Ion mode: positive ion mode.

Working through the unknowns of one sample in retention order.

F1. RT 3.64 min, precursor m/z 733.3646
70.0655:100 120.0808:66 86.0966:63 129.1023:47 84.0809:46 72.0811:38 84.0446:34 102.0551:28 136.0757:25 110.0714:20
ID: By mass alone: 136.0757 C8H10NO+, 129.1023 C6H13N2O+, 120.0808 C8H10N+, 110.0714 C5H8N3+, 102.0551 C4H8NO2+, 86.0966 C5H12N+, 84.0809 C5H10N+, 84.0446 C4H6NO+, 72.0811 C4H10N+, 70.0655 C4H8N+. Commonly read as 136.0757 (tyrosine immonium), 120.0808 (phenylalanine immonium), 110.0714 (histidine immonium), though other structures fit.

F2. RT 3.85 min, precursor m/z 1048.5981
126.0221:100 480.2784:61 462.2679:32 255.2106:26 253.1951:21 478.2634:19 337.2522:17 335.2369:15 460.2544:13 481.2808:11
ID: No confident match or formula.

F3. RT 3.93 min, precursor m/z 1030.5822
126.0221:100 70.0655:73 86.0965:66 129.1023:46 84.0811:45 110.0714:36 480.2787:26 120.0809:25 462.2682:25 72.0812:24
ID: By mass alone: 129.1023 C6H13N2O+, 120.0809 C8H10N+, 110.0714 C5H8N3+, 86.0965 C5H12N+, 84.0811 C5H10N+, 72.0812 C4H10N+, 70.0655 C4H8N+. Commonly read as 120.0809 (phenylalanine immonium), 110.0714 (histidine immonium), 86.0965 (leucine or isoleucine immonium), though other structures fit.

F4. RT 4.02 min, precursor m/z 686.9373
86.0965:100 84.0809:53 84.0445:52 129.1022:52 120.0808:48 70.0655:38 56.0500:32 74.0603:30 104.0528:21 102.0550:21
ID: By mass alone: 129.1022 C6H13N2O+, 120.0808 C8H10N+, 102.0550 C4H8NO2+, 86.0965 C5H12N+, 84.0809 C5H10N+, 84.0445 C4H6NO+, 74.0603 C3H8NO+, 70.0655 C4H8N+, 56.0500 C3H6N+. Commonly read as 120.0808 (phenylalanine immonium), 86.0965 (leucine or isoleucine immonium), 84.0809 (lysine or pipecolate immonium), though other structures fit.

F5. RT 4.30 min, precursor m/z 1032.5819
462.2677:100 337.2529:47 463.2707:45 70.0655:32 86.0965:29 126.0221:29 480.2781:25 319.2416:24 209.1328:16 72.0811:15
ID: By mass alone: 86.0965 C5H12N+, 72.0811 C4H10N+, 70.0655 C4H8N+. Commonly read as 86.0965 (leucine or isoleucine immonium), 70.0655 (proline immonium), though other structures fit.

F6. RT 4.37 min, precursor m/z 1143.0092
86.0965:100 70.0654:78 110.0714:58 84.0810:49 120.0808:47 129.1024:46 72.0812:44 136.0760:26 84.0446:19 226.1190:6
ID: By mass alone: 136.0760 C8H10NO+, 129.1024 C6H13N2O+, 120.0808 C8H10N+, 110.0714 C5H8N3+, 86.0965 C5H12N+, 84.0810 C5H10N+, 84.0446 C4H6NO+, 72.0812 C4H10N+, 70.0654 C4H8N+. Commonly read as 136.0760 (tyrosine immonium), 120.0808 (phenylalanine immonium), 110.0714 (histidine immonium), though other structures fit.

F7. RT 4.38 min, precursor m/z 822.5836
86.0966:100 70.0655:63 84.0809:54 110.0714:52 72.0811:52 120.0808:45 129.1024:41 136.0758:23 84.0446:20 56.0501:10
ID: By mass alone: 136.0758 C8H10NO+, 129.1024 C6H13N2O+, 120.0808 C8H10N+, 110.0714 C5H8N3+, 86.0966 C5H12N+, 84.0809 C5H10N+, 84.0446 C4H6NO+, 72.0811 C4H10N+, 70.0655 C4H8N+, 56.0501 C3H6N+. Commonly read as 136.0758 (tyrosine immonium), 120.0808 (phenylalanine immonium), 110.0714 (histidine immonium), though other structures fit.

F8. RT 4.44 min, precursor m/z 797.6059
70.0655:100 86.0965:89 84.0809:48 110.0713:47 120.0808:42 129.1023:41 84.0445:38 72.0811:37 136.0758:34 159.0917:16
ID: By mass alone: 159.0917 C10H11N2+, 136.0758 C8H10NO+, 129.1023 C6H13N2O+, 120.0808 C8H10N+, 110.0713 C5H8N3+, 86.0965 C5H12N+, 84.0809 C5H10N+, 84.0445 C4H6NO+, 72.0811 C4H10N+, 70.0655 C4H8N+. Commonly read as 159.0917 (tryptophan immonium), 136.0758 (tyrosine immonium), 120.0808 (phenylalanine immonium), though other structures fit.

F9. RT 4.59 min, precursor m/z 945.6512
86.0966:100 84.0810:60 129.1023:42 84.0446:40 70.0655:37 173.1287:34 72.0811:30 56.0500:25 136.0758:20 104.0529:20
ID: By mass alone: 173.1287 C8H17N2O2+, 136.0758 C8H10NO+, 129.1023 C6H13N2O+, 86.0966 C5H12N+, 84.0810 C5H10N+, 84.0446 C4H6NO+, 72.0811 C4H10N+, 70.0655 C4H8N+, 56.0500 C3H6N+. Commonly read as 136.0758 (tyrosine immonium), 86.0966 (leucine or isoleucine immonium), 84.0810 (lysine or pipecolate immonium), though other structures fit.

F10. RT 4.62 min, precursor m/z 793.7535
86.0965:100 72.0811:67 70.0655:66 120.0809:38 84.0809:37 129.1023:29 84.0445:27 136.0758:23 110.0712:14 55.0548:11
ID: By mass alone: 136.0758 C8H10NO+, 129.1023 C6H13N2O+, 120.0809 C8H10N+, 110.0712 C5H8N3+, 86.0965 C5H12N+, 84.0809 C5H10N+, 84.0445 C4H6NO+, 72.0811 C4H10N+, 70.0655 C4H8N+, 55.0548 C4H7+. Commonly read as 136.0758 (tyrosine immonium), 120.0809 (phenylalanine immonium), 86.0965 (leucine or isoleucine immonium), though other structures fit.

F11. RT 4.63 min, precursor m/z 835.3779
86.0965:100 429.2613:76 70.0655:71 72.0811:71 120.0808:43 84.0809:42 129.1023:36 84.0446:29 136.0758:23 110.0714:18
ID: By mass alone: 136.0758 C8H10NO+, 129.1023 C6H13N2O+, 120.0808 C8H10N+, 110.0714 C5H8N3+, 86.0965 C5H12N+, 84.0809 C5H10N+, 84.0446 C4H6NO+, 72.0811 C4H10N+, 70.0655 C4H8N+. Commonly read as 136.0758 (tyrosine immonium), 120.0808 (phenylalanine immonium), 110.0714 (histidine immonium), though other structures fit.

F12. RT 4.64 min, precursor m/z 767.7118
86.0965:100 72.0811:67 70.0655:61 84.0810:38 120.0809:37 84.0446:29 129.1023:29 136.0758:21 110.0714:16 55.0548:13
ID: By mass alone: 136.0758 C8H10NO+, 129.1023 C6H13N2O+, 120.0809 C8H10N+, 110.0714 C5H8N3+, 86.0965 C5H12N+, 84.0810 C5H10N+, 84.0446 C4H6NO+, 72.0811 C4H10N+, 70.0655 C4H8N+, 55.0548 C4H7+. Commonly read as 136.0758 (tyrosine immonium), 120.0809 (phenylalanine immonium), 110.0714 (histidine immonium), though other structures fit.

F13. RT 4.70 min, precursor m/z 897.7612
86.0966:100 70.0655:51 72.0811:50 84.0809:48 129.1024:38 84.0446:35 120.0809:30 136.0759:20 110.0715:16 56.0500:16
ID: By mass alone: 136.0759 C8H10NO+, 129.1024 C6H13N2O+, 120.0809 C8H10N+, 110.0715 C5H8N3+, 86.0966 C5H12N+, 84.0809 C5H10N+, 84.0446 C4H6NO+, 72.0811 C4H10N+, 70.0655 C4H8N+, 56.0500 C3H6N+. Commonly read as 136.0759 (tyrosine immonium), 120.0809 (phenylalanine immonium), 110.0715 (histidine immonium), though other structures fit.

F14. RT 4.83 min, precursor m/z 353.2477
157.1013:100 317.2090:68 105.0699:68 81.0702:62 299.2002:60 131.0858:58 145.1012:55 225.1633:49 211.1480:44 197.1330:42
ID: By mass alone: 157.1013 C12H13+, 145.1012 C11H13+, 131.0858 C10H11+, 105.0699 C8H9+, 81.0702 C6H9+.

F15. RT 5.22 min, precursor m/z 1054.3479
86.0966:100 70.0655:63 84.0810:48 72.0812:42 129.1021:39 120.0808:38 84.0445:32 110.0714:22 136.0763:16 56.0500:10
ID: By mass alone: 136.0763 C8H10NO+, 120.0808 C8H10N+, 110.0714 C5H8N3+, 86.0966 C5H12N+, 84.0810 C5H10N+, 84.0445 C4H6NO+, 72.0812 C4H10N+, 70.0655 C4H8N+, 56.0500 C3H6N+. Commonly read as 136.0763 (tyrosine immonium), 120.0808 (phenylalanine immonium), 110.0714 (histidine immonium), though other structures fit.

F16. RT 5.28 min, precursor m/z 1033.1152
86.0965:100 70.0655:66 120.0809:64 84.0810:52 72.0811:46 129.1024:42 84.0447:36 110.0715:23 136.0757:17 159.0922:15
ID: By mass alone: 159.0922 C10H11N2+, 136.0757 C8H10NO+, 129.1024 C6H13N2O+, 120.0809 C8H10N+, 110.0715 C5H8N3+, 86.0965 C5H12N+, 84.0810 C5H10N+, 84.0447 C4H6NO+, 72.0811 C4H10N+, 70.0655 C4H8N+. Commonly read as 159.0922 (tryptophan immonium), 136.0757 (tyrosine immonium), 120.0809 (phenylalanine immonium), though other structures fit.

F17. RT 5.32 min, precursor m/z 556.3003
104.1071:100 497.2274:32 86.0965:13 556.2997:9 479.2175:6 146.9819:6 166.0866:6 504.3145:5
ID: Likely formula C26H48NO8P ([M+Na]+, ion C26H48NNaO8P+). Likely class: Glycerophospholipids. (p = 0.80).
Assigned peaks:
  556.2997 C26H48NNaO8P+ precursor
  497.2274 C23H39NaO8P+
  166.0866 C9H12NO2+
  146.9819 C2H5NaO4P+
  104.1071 C5H14NO+
  86.0965 C5H12N+
Structure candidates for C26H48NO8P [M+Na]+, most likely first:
  12% CCCCCc1oc(CCCCCCC(=O)OCC(O)COP(=O)([O-])OCC[N+](C)(C)C)c(C)c1C (in silico)
  5% CCCCCc1oc(CCCCCCC(=O)OC(CO)COP(=O)([O-])OCC[N+](C)(C)C)c(C)c1C (in silico)
  83% not listed

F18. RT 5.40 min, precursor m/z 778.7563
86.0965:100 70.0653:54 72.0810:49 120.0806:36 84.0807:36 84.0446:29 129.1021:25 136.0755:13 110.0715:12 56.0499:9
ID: By mass alone: 120.0806 C8H10N+, 110.0715 C5H8N3+, 86.0965 C5H12N+, 84.0807 C5H10N+, 84.0446 C4H6NO+, 72.0810 C4H10N+, 70.0653 C4H8N+, 56.0499 C3H6N+. Commonly read as 120.0806 (phenylalanine immonium), 86.0965 (leucine or isoleucine immonium), 84.0807 (lysine or pipecolate immonium), though other structures fit.

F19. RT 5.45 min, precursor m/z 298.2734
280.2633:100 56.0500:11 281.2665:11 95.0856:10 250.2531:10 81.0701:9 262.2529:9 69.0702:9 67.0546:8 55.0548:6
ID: A weak lead: SPB 18:2;O2, C18H35NO2, [M+H]+. (p = 0.60).
Assigned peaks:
  280.2633 C18H34NO+
  262.2529 C18H32N+
  250.2531 C17H32N+
  95.0856 C7H11+
  81.0701 C6H9+
  69.0702 C5H9+
  67.0546 C5H7+
  56.0500 C3H6N+
  55.0548 C4H7+

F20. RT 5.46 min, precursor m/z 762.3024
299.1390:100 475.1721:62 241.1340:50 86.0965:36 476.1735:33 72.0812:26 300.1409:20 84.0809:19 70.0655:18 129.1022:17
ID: By mass alone: 86.0965 C5H12N+, 84.0809 C5H10N+, 72.0812 C4H10N+, 70.0655 C4H8N+. Commonly read as 84.0809 (lysine or pipecolate immonium), 70.0655 (proline immonium), though other structures fit.

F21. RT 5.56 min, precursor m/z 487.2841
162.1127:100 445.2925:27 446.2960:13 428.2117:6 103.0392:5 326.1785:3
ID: Candidate ion formulas, none certain: C24H43N2O6S+ 0.29. By mass alone: 162.1127 C7H16NO3+.

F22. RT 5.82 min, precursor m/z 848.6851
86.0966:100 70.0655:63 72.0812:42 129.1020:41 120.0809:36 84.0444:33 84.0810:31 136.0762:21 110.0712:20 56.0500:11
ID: By mass alone: 136.0762 C8H10NO+, 120.0809 C8H10N+, 110.0712 C5H8N3+, 86.0966 C5H12N+, 84.0810 C5H10N+, 84.0444 C4H6NO+, 72.0812 C4H10N+, 70.0655 C4H8N+, 56.0500 C3H6N+. Commonly read as 136.0762 (tyrosine immonium), 120.0809 (phenylalanine immonium), 110.0712 (histidine immonium), though other structures fit.
